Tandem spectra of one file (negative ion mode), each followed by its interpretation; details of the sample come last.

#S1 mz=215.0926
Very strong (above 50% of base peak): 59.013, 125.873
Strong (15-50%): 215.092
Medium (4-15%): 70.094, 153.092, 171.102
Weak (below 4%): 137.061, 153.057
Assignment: Likely formula C10H16O5 ([M-H]-, ion C10H15O5-). Much of the strong signal is not assigned to this ion.

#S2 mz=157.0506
Very strong (above 50% of base peak): 89.024 [C3H5O3- loss of C4H4O], 113.061 [C6H9O2- loss of CO2]
Strong (15-50%): 99.937, 116.948, 122.103, 157.050 [precursor]
Assignment: Likely formula C7H10O4 ([M-H]-, ion C7H9O4-).

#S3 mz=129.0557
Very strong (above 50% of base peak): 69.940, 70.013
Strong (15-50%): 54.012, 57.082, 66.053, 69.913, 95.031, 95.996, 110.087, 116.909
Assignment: Likely formula C6H10O3 ([M-H]-, ion C6H9O3-). Much of the strong signal is not assigned to this ion.

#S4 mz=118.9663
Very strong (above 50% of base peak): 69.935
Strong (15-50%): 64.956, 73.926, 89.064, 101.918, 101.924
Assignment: Reads as inorganic or metal-containing ion.

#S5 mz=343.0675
Very strong (above 50% of base peak): 85.029 [C4H5O2-], 113.024 [C5H5O3-], 123.045 [C7H7O2-], 167.035 [C8H7O4- loss of C6H8O6]
Strong (15-50%): 59.013 [C2H3O2-], 71.013 [C3H3O2-], 72.993 [C2HO3-], 95.013 [C5H3O2-]
Medium (4-15%): 99.008 [C4H3O3-], 193.036 [C6H9O7- loss of C8H6O3]
Assignment: [M-H]- of C14H16O10; a weak lead is Vanillic acid glucuronide, COc1cc(C(=O)OC2OC(C(=O)O)C(O)C(O)C2O)ccc1O or something close to it.
Possible structures for C14H16O10 [M-H]- (probability): Vanillic acid glucuronide, COc1cc(C(=O)OC2OC(C(=O)O)C(O)C(O)C2O)ccc1O 8% | Vanillic acid 4-O-glucuronide, COc1cc(C(=O)O)ccc1OC1OC(C(=O)O)C(O)C(O)C1O 4% | not listed 88%

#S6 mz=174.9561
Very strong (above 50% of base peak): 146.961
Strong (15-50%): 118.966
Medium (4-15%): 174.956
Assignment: Likely calcium adduct ion: CaC3H3O6-.

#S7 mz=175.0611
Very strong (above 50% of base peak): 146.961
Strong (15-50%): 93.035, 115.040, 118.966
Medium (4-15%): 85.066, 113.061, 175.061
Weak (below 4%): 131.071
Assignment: The ion is C7H11O5-. Much of the strong signal is not assigned to this ion.

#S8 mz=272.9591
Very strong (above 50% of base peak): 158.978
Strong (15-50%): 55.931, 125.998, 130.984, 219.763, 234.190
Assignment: Reads as inorganic or metal-containing ion.
